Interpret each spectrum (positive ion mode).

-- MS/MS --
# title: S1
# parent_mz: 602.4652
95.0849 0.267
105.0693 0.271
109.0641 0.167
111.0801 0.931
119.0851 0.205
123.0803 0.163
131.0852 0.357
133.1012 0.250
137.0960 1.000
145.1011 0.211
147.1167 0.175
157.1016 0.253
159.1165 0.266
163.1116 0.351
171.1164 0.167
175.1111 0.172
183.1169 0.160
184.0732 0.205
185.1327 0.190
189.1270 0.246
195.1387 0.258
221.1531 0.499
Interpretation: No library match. Formula candidates: C33H64NO8+ 0.40. Low-mass fragments fit 171.1164 C13H15+, 159.1165 C12H15+, 157.1016 C12H13+, 147.1167 C11H15+, 145.1011 C11H13+, 133.1012 C10H13+, 131.0852 C10H11+, 119.0851 C9H11+, 105.0693 C8H9+, 95.0849 C7H11+. Retention time: 21.2 min.

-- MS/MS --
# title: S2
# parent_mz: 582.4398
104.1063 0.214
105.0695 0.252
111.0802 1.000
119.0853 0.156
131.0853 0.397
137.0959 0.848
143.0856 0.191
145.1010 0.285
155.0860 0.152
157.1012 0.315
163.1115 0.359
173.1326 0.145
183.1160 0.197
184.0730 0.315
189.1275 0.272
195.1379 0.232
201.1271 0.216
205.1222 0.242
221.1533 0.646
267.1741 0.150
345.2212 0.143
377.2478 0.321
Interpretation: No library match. Formula candidates: C33H60NO7+ 0.62. If C33H60NO7+: peaks explained: 267.1741 C19H23O+, 221.1533 C14H21O2+, 205.1222 C13H17O2+, 201.1271 C14H17O+, 195.1379 C12H19O2+, 189.1275 C13H17O+, 183.1160 C14H15+, 173.1326 C13H17+, 163.1115 C11H15O+, 157.1012 C12H13+, 155.0860 C12H11+, 145.1010 C11H13+, 143.0856 C11H11+, 137.0959 C9H13O+, 131.0853 C10H11+, 119.0853 C9H11+, 111.0802 C7H11O+, 105.0695 C8H9+, 104.1063 C5H14NO+. Retention time: 23.0 min.

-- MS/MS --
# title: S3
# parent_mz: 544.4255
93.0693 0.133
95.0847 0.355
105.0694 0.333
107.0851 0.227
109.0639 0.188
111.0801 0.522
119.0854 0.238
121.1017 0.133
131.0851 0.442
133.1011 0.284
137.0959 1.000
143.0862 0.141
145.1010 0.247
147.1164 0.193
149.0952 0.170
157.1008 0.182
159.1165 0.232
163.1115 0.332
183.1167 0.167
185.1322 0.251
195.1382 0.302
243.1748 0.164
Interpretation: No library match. Formula candidates: C30H58NO7+ 0.69. If C30H58NO7+: assigned ions: 243.1748 C17H23O+, 195.1382 C12H19O2+, 185.1322 C14H17+, 183.1167 C14H15+, 163.1115 C11H15O+, 159.1165 C12H15+, 157.1008 C12H13+, 149.0952 C10H13O+, 147.1164 C11H15+, 145.1010 C11H13+, 143.0862 C11H11+, 137.0959 C9H13O+, 133.1011 C10H13+, 131.0851 C10H11+, 121.1017 C9H13+, 119.0854 C9H11+, 111.0801 C7H11O+, 109.0639 C7H9O+, 107.0851 C8H11+, 105.0694 C8H9+, 95.0847 C7H11+, 93.0693 C7H9+. Retention time: 20.7 min.

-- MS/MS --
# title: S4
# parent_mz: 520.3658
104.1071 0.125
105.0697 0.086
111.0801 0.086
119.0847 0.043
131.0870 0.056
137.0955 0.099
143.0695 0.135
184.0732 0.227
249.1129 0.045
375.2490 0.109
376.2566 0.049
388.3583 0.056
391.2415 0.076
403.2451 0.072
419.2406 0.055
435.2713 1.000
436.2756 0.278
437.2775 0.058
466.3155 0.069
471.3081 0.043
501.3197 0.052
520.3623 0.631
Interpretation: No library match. Formula: undetermined. Low-mass fragments fit 105.0697 C8H9+, 104.1071 C5H14NO+. Retention time: 22.0 min.

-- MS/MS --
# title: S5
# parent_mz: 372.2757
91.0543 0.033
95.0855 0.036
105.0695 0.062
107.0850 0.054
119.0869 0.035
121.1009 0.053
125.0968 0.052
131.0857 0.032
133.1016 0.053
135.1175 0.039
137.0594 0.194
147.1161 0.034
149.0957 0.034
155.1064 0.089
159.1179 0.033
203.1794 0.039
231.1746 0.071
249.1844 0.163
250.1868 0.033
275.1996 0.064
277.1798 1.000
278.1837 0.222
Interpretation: C20H38NO5+; most likely C20H34O5 as [M+NH4]+. No structure assigned. Estimated probability 0.77. Retention time: 21.5 min.
Fragment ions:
  277.1798: C17H25O3+ (loss of C3H13NO2)
  275.1996: C18H27O2+ (loss of C2H11NO3)
  155.1064: C9H15O2+
  137.0594: C8H9O2+
  133.1016: C10H13+
  125.0968: C8H13O+
  121.1009: C9H13+
  107.0850: C8H11+
  105.0695: C8H9+

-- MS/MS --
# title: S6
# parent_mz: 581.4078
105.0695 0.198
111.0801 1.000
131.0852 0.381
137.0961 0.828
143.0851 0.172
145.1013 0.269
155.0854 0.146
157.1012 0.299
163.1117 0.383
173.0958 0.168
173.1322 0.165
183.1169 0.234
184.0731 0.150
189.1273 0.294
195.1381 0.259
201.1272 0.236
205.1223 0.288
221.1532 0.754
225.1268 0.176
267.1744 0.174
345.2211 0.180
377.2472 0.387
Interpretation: Ion formula probably C33H57O8+. Estimated probability 0.75. Retention time: 22.9 min.
Fragment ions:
  267.1744: C19H23O+
  225.1268: C16H17O+
  221.1532: C14H21O2+
  205.1223: C13H17O2+
  201.1272: C14H17O+
  195.1381: C12H19O2+
  189.1273: C13H17O+
  184.0731: C9H12O4+•
  183.1169: C14H15+
  173.1322: C13H17+
  173.0958: C12H13O+
  163.1117: C11H15O+
  157.1012: C12H13+
  155.0854: C12H11+
  145.1013: C11H13+
  143.0851: C11H11+
  137.0961: C9H13O+
  131.0852: C10H11+
  111.0801: C7H11O+
  105.0695: C8H9+

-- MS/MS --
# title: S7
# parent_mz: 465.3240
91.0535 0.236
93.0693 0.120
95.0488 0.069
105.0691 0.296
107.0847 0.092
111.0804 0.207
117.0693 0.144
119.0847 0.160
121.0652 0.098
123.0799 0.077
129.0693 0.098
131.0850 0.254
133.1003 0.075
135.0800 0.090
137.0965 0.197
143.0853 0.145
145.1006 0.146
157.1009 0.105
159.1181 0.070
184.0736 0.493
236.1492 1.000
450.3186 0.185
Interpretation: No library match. Formula: undetermined. Low-mass fragments fit 157.1009 C12H13+, 145.1006 C11H13+, 143.0853 C11H11+, 137.0965 C9H13O+, 133.1003 C10H13+, 131.0850 C10H11+, 129.0693 C10H9+, 121.0652 C8H9O+, 119.0847 C9H11+, 117.0693 C9H9+, 107.0847 C8H11+, 105.0691 C8H9+, 93.0693 C7H9+, 91.0535 C7H7+. Retention time: 22.2 min.

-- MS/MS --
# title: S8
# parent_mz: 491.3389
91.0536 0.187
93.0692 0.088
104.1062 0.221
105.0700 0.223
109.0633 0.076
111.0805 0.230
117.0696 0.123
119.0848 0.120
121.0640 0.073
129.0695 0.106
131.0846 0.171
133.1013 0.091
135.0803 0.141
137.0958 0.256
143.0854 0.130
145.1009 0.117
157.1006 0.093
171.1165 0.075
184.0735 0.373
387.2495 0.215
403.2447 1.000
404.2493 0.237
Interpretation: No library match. Formula: undetermined. Low-mass fragments fit 171.1165 C13H15+, 157.1006 C12H13+, 145.1009 C11H13+, 143.0854 C11H11+, 133.1013 C10H13+, 129.0695 C10H9+, 119.0848 C9H11+, 117.0696 C9H9+, 105.0700 C8H9+, 104.1062 C5H14NO+, 93.0692 C7H9+, 91.0536 C7H7+. Retention time: 22.5 min.

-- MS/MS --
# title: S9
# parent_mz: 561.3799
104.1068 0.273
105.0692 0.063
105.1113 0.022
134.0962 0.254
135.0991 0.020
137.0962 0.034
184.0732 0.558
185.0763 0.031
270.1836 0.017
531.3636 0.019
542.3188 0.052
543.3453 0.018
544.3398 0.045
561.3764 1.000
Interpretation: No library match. Formula: undetermined. Low-mass fragments fit 134.0962 C9H12N+, 105.0692 C8H9+, 104.1068 C5H14NO+. Retention time: 22.4 min.

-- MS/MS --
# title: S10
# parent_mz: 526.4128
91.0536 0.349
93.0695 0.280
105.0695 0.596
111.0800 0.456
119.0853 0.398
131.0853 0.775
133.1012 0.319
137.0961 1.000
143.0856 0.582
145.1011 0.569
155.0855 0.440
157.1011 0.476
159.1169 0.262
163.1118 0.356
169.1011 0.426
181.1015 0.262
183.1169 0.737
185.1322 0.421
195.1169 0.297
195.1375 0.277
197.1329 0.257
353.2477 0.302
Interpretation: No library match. Formula candidates: C30H56NO6+ 0.72. If C30H56NO6+: assigned ions: 197.1329 C15H17+, 195.1375 C12H19O2+, 195.1169 C15H15+, 185.1322 C14H17+, 183.1169 C14H15+, 181.1015 C14H13+, 169.1011 C13H13+, 163.1118 C11H15O+, 159.1169 C12H15+, 157.1011 C12H13+, 155.0855 C12H11+, 145.1011 C11H13+, 143.0856 C11H11+, 137.0961 C9H13O+, 133.1012 C10H13+, 131.0853 C10H11+, 119.0853 C9H11+, 111.0800 C7H11O+, 105.0695 C8H9+, 93.0695 C7H9+, 91.0536 C7H7+. Retention time: 21.9 min.

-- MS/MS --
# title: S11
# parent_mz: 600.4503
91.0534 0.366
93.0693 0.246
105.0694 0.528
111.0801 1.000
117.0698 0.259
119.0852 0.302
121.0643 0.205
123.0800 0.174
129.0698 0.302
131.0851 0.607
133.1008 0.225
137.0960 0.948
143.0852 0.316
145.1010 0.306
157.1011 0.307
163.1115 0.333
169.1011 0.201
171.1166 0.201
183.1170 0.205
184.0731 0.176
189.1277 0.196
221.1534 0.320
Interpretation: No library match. Formula candidates: C33H62NO8+ 0.46. Low-mass fragments fit 171.1166 C13H15+, 169.1011 C13H13+, 157.1011 C12H13+, 145.1010 C11H13+, 143.0852 C11H11+, 133.1008 C10H13+, 131.0851 C10H11+, 129.0698 C10H9+, 119.0852 C9H11+, 117.0698 C9H9+, 105.0694 C8H9+, 93.0693 C7H9+, 91.0534 C7H7+. Retention time: 22.5 min.

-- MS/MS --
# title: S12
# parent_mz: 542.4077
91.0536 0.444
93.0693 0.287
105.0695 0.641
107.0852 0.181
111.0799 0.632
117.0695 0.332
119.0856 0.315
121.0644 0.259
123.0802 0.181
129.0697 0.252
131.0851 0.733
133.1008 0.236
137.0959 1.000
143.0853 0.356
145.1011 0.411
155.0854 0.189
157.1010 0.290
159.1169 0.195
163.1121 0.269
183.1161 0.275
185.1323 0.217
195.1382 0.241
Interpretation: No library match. Formula candidates: C30H56NO7+ 0.58. If C30H56NO7+: main product ions: 195.1382 C12H19O2+, 185.1323 C14H17+, 183.1161 C14H15+, 163.1121 C11H15O+, 159.1169 C12H15+, 157.1010 C12H13+, 155.0854 C12H11+, 145.1011 C11H13+, 143.0853 C11H11+, 137.0959 C9H13O+, 133.1008 C10H13+, 131.0851 C10H11+, 129.0697 C10H9+, 123.0802 C8H11O+, 121.0644 C8H9O+, 119.0856 C9H11+, 117.0695 C9H9+, 111.0799 C7H11O+, 107.0852 C8H11+, 105.0695 C8H9+, 93.0693 C7H9+, 91.0536 C7H7+. Retention time: 22.1 min.

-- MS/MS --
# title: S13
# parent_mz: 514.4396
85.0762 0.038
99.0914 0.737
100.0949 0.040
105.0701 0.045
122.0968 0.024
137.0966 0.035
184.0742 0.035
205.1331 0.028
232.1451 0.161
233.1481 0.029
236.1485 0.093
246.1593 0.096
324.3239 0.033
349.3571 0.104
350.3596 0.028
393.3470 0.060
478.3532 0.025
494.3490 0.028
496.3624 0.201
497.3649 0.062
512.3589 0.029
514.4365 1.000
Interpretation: Ion formula probably C32H56N3O2+. Estimated probability 0.53. Retention time: 21.7 min.
Fragment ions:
  514.4365: precursor
  393.3470: C24H45N2O2+
  349.3571: C23H45N2+
  324.3239: C21H42NO+
  246.1593: C14H20N3O+
  232.1451: C13H18N3O+
  137.0966: C9H13O+
  105.0701: C8H9+
  99.0914: C5H11N2+
  85.0762: C4H9N2+
Candidates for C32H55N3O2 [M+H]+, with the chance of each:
  CC(C)CCCC(C)C1CCC2C1CCC1C2CC=C2CC(OC(=O)NN3CCN(C)CC3)CCC21C, p=14%
  none of these, p=86%

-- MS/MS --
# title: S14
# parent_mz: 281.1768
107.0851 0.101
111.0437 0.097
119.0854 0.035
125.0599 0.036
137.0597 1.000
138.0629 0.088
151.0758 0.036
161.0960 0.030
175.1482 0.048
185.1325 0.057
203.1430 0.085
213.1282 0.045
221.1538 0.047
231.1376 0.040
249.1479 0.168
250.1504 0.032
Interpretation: C16H25O4+; most likely C16H24O4 as [M+H]+. No structure assigned. Estimated probability 0.85. Retention time: 21.1 min.
Fragment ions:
  249.1479: C15H21O3+ (loss of CH4O)
  221.1538: C14H21O2+ (loss of C2H4O2)
  213.1282: C15H17O+ (loss of CH8O3)
  203.1430: C14H19O+ (loss of C2H6O3)
  185.1325: C14H17+ (loss of C2H8O4)
  175.1482: C13H19+
  137.0597: C8H9O2+
  111.0437: C6H7O2+
  107.0851: C8H11+

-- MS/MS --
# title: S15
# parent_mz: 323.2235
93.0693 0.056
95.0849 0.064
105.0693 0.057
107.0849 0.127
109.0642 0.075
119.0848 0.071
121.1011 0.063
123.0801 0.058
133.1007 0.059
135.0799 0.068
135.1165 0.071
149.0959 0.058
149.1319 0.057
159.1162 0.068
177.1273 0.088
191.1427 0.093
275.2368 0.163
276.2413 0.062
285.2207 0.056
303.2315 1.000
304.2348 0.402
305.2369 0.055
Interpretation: Ion formula probably C19H31O4+. Much of the strong signal is not assigned to this ion. Retention time: 20.6 min.

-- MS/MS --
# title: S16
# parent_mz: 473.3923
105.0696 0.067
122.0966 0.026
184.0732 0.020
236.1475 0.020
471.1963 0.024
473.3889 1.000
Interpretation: Ion formula probably C33H49N2+. Estimated probability 0.81. Retention time: 21.7 min.
Fragment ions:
  473.3889: precursor
  122.0966: C8H12N+
  105.0696: C8H9+

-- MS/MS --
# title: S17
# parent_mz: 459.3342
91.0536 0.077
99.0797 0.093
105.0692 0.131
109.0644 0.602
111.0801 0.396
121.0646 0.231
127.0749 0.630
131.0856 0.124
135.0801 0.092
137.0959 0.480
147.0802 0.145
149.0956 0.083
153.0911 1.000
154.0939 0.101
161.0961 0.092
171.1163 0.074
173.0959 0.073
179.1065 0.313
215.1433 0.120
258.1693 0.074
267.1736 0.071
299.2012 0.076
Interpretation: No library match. Formula candidates: C25H47O7+ 0.61. The first would be C25H46O7 as [M+H]+. If C25H47O7+: assigned ions: 215.1433 C15H19O+, 179.1065 C11H15O2+, 173.0959 C12H13O+, 171.1163 C13H15+, 161.0961 C11H13O+, 153.0911 C9H13O2+, 149.0956 C10H13O+, 147.0802 C10H11O+, 137.0959 C9H13O+, 135.0801 C9H11O+, 131.0856 C10H11+, 127.0749 C7H11O2+, 121.0646 C8H9O+, 111.0801 C7H11O+, 109.0644 C7H9O+, 105.0692 C8H9+, 99.0797 C6H11O+, 91.0536 C7H7+. Retention time: 21.0 min.

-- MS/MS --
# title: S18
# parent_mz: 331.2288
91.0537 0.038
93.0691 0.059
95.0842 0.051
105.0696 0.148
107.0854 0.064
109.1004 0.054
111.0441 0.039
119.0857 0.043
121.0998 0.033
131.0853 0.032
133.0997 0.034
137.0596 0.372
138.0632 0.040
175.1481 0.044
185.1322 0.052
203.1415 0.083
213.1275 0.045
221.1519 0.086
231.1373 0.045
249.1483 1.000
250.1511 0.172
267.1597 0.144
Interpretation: C21H31O3+; most likely C21H30O3 as [M+H]+. No structure assigned. Estimated probability 0.70. Retention time: 21.0 min.
Fragment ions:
  249.1483: C15H21O3+ (loss of C6H10)
  231.1373: C15H19O2+
  213.1275: C15H17O+
  185.1322: C14H17+
  175.1481: C13H19+
  137.0596: C8H9O2+
  119.0857: C9H11+
  109.1004: C8H13+
  107.0854: C8H11+
  105.0696: C8H9+
  93.0691: C7H9+

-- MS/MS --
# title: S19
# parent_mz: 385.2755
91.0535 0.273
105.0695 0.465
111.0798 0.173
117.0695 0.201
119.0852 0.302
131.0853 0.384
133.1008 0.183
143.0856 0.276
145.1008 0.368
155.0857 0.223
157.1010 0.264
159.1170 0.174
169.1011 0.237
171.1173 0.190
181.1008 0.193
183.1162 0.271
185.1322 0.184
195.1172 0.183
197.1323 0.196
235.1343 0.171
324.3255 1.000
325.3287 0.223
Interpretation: Ion formula probably C25H37O3+. Estimated probability 0.80. Retention time: 22.0 min.
Fragment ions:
  235.1343: C14H19O3+
  197.1323: C15H17+
  195.1172: C15H15+
  185.1322: C14H17+
  183.1162: C14H15+
  181.1008: C14H13+
  171.1173: C13H15+
  169.1011: C13H13+
  159.1170: C12H15+
  157.1010: C12H13+
  155.0857: C12H11+
  145.1008: C11H13+
  143.0856: C11H11+
  133.1008: C10H13+
  131.0853: C10H11+
  119.0852: C9H11+
  117.0695: C9H9+
  111.0798: C7H11O+
  105.0695: C8H9+
  91.0535: C7H7+

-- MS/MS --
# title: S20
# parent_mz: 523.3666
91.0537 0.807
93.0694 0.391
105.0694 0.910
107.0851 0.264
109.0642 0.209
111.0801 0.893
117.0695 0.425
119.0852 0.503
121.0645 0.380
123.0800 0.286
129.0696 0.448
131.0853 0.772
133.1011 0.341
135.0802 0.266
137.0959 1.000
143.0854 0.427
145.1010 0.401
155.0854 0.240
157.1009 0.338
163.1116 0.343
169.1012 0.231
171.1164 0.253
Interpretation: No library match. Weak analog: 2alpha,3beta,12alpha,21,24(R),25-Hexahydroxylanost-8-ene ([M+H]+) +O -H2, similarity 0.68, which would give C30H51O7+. Formula candidates: C30H51O7+ 0.60. The first would be C30H50O7 as [M+H]+. If C30H51O7+: fragment formulas: 171.1164 C13H15+, 169.1012 C13H13+, 163.1116 C11H15O+, 157.1009 C12H13+, 155.0854 C12H11+, 145.1010 C11H13+, 143.0854 C11H11+, 137.0959 C9H13O+, 135.0802 C9H11O+, 133.1011 C10H13+, 131.0853 C10H11+, 129.0696 C10H9+, 123.0800 C8H11O+, 121.0645 C8H9O+, 119.0852 C9H11+, 117.0695 C9H9+, 111.0801 C7H11O+, 109.0642 C7H9O+, 107.0851 C8H11+, 105.0694 C8H9+, 93.0694 C7H9+, 91.0537 C7H7+. Retention time: 22.5 min.

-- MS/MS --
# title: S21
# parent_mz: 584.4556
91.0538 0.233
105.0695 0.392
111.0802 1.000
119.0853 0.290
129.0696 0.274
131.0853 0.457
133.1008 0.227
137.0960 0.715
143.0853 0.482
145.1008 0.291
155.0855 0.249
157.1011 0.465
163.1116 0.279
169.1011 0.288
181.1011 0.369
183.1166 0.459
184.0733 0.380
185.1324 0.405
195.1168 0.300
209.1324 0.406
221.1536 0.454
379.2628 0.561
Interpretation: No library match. Formula candidates: C33H62NO7+ 0.63. If C33H62NO7+: peaks explained: 221.1536 C14H21O2+, 209.1324 C16H17+, 195.1168 C15H15+, 185.1324 C14H17+, 183.1166 C14H15+, 181.1011 C14H13+, 169.1011 C13H13+, 163.1116 C11H15O+, 157.1011 C12H13+, 155.0855 C12H11+, 145.1008 C11H13+, 143.0853 C11H11+, 137.0960 C9H13O+, 133.1008 C10H13+, 131.0853 C10H11+, 129.0696 C10H9+, 119.0853 C9H11+, 111.0802 C7H11O+, 105.0695 C8H9+, 91.0538 C7H7+. Retention time: 22.3 min.

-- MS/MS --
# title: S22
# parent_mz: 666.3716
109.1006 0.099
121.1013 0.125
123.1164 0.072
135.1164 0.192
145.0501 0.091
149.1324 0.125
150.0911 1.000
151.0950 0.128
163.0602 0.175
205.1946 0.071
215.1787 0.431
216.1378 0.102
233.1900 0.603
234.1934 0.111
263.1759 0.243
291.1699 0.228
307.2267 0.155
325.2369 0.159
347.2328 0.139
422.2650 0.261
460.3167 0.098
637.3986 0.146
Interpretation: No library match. Formula: undetermined. Low-mass fragments fit 149.1324 C11H17+, 135.1164 C10H15+, 123.1164 C9H15+, 121.1013 C9H13+, 109.1006 C8H13+. Retention time: 21.7 min.

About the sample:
Source given for the study: freshwater phytoplankton environmental sample
Instrument: impact
Material: plankton net biomass from pond surface water
Extract: 75% methanol in water
Method: C18 reversed-phase, ESI positive, Bruker Impact HD QTOF
Setting: eutrophic fishpond
Study: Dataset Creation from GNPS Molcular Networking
